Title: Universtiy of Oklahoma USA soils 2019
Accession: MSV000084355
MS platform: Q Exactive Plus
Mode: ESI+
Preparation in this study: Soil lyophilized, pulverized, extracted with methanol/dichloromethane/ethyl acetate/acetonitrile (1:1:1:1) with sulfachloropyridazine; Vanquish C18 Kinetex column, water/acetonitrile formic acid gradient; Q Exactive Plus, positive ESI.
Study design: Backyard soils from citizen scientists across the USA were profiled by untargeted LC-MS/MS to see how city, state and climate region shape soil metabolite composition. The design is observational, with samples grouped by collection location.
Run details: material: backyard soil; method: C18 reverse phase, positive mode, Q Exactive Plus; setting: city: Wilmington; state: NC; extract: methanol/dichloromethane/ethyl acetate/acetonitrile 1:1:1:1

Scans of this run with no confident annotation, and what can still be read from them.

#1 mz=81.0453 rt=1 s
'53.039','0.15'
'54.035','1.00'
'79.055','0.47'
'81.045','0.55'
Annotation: Ion C4H5N2+, likely [M+H]+ of C4H4N2; structure open.
Assigned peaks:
- 81.045: C4H5N2+ (precursor)
- 54.035: C3H4N+
Possible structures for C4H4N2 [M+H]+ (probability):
- Pyrazine, c1cnccn1 15%
- Pyrimidine, c1cncnc1 15%
- Pyridazine, c1ccnnc1 5%
- something else 65%

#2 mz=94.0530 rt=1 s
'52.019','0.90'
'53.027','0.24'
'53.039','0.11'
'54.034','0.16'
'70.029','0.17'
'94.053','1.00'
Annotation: By mass alone: 54.034 C3H4N+, 53.039 C4H5+, 52.019 C3H2N+.

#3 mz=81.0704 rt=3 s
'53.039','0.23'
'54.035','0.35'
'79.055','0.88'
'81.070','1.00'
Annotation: The ion is C6H9+. This scan alone may not settle the call.

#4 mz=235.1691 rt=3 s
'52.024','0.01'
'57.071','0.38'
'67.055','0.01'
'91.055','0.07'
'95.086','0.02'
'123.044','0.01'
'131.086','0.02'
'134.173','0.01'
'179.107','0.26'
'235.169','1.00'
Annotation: Tentatively 3,5-Ditert-butyl-4-hydroxybenzaldehyde, CC(C)(C)c1cc(C=O)cc(C(C)(C)C)c1O or a related isomer (C15H22O2, [M+H]+).
Assigned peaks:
- 235.169: C15H23O2+ (precursor)
- 179.107: C11H15O2+
- 131.086: C10H11+
- 95.086: C7H11+
- 91.055: C7H7+
- 57.071: C4H9+
Possible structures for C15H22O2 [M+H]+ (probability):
- 3,5-Ditert-butyl-4-hydroxybenzaldehyde, CC(C)(C)c1cc(C=O)cc(C(C)(C)C)c1O 43%
- 3,5-Di-tert-butylsalicylaldehyde, CC(C)(C)c1cc(C=O)c(O)c(C(C)(C)C)c1 6%
- something else 51%

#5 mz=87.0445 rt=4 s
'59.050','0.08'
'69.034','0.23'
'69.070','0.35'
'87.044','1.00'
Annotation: The ion is C4H7O2+. This scan alone may not settle the call.

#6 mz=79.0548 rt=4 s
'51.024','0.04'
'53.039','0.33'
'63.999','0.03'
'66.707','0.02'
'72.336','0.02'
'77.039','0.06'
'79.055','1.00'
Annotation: The ion is C6H7+.
Assigned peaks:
- 79.055: C6H7+ (precursor)
- 53.039: C4H5+
- 51.024: C4H3+

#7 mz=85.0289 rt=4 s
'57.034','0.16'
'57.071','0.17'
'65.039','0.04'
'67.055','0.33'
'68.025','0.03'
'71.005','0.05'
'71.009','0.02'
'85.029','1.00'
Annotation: Ion C4H5O2+, likely [M+H]+ of C4H4O2; structure open.

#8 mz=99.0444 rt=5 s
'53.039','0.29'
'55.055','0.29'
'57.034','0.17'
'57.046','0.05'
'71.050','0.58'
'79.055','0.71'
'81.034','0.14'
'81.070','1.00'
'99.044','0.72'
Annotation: Ion C5H7O2+, likely [M+H]+ of C5H6O2; structure open.

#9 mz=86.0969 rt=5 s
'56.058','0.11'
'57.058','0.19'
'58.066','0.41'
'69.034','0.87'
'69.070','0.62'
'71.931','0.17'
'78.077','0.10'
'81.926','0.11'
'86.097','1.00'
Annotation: Ion C5H12N+, likely [M+H]+ of C5H11N; structure open.

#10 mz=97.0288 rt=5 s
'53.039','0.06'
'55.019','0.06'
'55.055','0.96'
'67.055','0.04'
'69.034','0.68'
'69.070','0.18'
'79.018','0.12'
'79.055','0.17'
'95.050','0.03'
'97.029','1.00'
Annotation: Ion C5H5O2+, likely [M+H]+ of C5H4O2; structure open.

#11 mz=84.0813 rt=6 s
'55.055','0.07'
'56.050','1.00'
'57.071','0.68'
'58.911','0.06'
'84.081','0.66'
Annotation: Ion C5H10N+, likely [M+H]+ of C5H9N; structure open.
Assigned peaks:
- 84.081: C5H10N+ (precursor)
- 57.071: C4H9+
- 56.050: C3H6N+
- 55.055: C4H7+
Possible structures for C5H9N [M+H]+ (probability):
- Pentanenitrile, CCCCC#N 32%
- 2-Methylbutyronitrile, CCC(C)C#N 21%
- Isovaleronitrile, CC(C)CC#N 6%
- 3-methyl-1-azabicyclo[2.1.0]pentane, CC1CN2CC12 6%
- 3-ethyl-2-methyl-2H-azirine, CCC1=NC1C 4%
- something else 31%

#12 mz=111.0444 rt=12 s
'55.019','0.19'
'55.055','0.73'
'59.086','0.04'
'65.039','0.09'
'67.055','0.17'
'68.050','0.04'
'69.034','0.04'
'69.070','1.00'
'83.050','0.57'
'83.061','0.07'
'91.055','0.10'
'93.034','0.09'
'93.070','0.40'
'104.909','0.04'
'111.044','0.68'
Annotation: Ion C6H7O2+, likely [M+H]+ of C6H6O2; structure open.
Assigned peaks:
- 111.044: C6H7O2+ (precursor)
- 93.034: C6H5O+
- 83.050: C5H7O+
- 69.034: C4H5O+
- 67.055: C5H7+
- 65.039: C5H5+
- 55.055: C4H7+
- 55.019: C3H3O+
Possible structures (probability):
- Hydroquinone, Oc1ccc(O)cc1 as [M+H]+ 29%
- 6-hydroxyhex-4-ynoic acid, O=C(O)CCC#CCO as [M+H-H2O]+ 4%
- something else 67%

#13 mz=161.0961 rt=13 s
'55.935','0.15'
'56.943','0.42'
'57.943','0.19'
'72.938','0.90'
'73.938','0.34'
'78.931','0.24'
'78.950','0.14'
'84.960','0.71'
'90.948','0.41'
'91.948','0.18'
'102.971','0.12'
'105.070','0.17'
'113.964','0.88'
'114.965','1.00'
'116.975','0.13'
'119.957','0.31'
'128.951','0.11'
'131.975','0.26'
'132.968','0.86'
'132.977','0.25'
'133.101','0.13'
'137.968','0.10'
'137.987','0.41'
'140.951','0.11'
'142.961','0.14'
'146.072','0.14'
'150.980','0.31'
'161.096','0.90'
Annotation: Likely inorganic or metal-containing ion.

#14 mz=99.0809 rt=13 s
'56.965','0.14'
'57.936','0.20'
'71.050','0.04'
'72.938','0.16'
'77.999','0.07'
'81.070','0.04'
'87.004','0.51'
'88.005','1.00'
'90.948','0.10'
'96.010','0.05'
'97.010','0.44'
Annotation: The ion is C6H11O+. This scan alone may not settle the call. Some main peaks are unassigned, so the spectrum may be mixed.

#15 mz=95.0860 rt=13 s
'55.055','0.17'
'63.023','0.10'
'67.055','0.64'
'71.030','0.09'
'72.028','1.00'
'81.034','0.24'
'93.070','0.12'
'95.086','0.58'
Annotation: Ion formula probably C7H11+.

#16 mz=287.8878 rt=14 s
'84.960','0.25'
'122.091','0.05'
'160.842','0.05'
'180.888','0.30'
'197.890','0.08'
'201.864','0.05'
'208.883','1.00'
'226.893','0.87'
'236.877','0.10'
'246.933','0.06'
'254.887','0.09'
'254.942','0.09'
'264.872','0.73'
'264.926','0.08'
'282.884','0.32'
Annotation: Likely inorganic or metal-containing ion.

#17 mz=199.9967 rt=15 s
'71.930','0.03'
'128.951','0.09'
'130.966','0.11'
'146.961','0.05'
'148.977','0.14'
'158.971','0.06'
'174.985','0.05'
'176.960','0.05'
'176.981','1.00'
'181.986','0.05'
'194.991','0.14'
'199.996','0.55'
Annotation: Likely inorganic or metal-containing ion.

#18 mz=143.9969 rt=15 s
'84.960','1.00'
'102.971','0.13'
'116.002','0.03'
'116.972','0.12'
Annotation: Likely inorganic or metal-containing ion.

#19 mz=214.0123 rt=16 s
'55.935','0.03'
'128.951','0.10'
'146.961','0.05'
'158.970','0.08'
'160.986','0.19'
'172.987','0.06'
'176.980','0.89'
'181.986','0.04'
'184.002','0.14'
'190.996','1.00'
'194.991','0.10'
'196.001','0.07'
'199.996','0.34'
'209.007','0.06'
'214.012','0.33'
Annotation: Likely inorganic or metal-containing ion.
